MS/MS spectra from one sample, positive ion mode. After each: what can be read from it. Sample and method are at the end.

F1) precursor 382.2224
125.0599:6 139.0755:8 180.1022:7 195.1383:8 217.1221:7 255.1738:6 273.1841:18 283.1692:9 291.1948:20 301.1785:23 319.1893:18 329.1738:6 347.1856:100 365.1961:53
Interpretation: Fragments with one fitting formula: 125.0599 C7H9O2+. Retention 8.1 min.

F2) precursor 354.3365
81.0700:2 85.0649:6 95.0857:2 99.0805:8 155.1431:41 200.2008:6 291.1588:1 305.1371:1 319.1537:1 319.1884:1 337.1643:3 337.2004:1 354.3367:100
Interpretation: Fragments with one fitting formula: 155.1431 C10H19O+, 99.0805 C6H11O+, 85.0649 C5H9O+. Retention 8.2 min.

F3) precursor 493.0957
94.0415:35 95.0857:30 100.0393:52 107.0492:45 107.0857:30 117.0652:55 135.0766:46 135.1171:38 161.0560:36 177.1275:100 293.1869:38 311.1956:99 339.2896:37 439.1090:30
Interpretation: Fragments with one fitting formula: 135.1171 C10H15+, 117.0652 C4H9N2O2+, 107.0857 C8H11+, 107.0492 C7H7O+, 100.0393 C4H6NO2+, 95.0857 C7H11+. Retention 8.2 min.

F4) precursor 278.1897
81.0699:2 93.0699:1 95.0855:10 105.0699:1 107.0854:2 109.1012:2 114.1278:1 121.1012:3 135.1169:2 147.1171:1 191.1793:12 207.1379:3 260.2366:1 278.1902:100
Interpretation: Fragments with one fitting formula: 147.1171 C11H15+, 135.1169 C10H15+, 121.1012 C9H13+, 114.1278 C7H16N+, 109.1012 C8H13+, 107.0854 C8H11+, 105.0699 C8H9+, 95.0855 C7H11+, 93.0699 C7H9+, 81.0699 C6H9+. Retention 7.9 min.

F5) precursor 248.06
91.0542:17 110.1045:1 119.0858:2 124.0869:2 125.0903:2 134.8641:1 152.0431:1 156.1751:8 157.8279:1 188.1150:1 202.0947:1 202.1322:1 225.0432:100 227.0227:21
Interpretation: Likely siloxane background ion. Confidence 0.95. Retention 8.2 min.

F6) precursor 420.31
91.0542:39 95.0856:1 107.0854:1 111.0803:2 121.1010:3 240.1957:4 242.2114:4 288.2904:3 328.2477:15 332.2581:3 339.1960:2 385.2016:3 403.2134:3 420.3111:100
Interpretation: Fragments with one fitting formula: 121.1010 C9H13+, 91.0542 C7H7+. Often a marker: 91.0542 (benzyl or tropylium); isomers are possible. Retention 8.1 min.

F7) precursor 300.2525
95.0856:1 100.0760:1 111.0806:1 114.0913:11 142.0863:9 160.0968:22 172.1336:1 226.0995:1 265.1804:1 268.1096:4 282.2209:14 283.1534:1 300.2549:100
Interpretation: Fragments with one fitting formula: 160.0968 C7H14NO3+, 142.0863 C7H12NO2+, 114.0913 C6H12NO+. Retention 8.0 min.

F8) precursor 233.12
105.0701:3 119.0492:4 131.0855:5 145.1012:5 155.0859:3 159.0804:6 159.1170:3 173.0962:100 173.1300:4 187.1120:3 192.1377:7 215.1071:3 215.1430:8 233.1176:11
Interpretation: No annotation. Retention 7.9 min.

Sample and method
Source given for the study: environmental samples
Instrument: Q Exactive
Study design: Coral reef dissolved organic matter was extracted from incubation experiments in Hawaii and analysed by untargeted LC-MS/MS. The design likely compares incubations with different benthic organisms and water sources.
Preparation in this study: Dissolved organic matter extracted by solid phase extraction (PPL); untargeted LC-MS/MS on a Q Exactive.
Setting: coral reef incubation experiment
Material: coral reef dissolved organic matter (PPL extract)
Extract: solid phase extraction PPL
Study: Coral reef DOM - REACTOME Hawaii 2017
Repository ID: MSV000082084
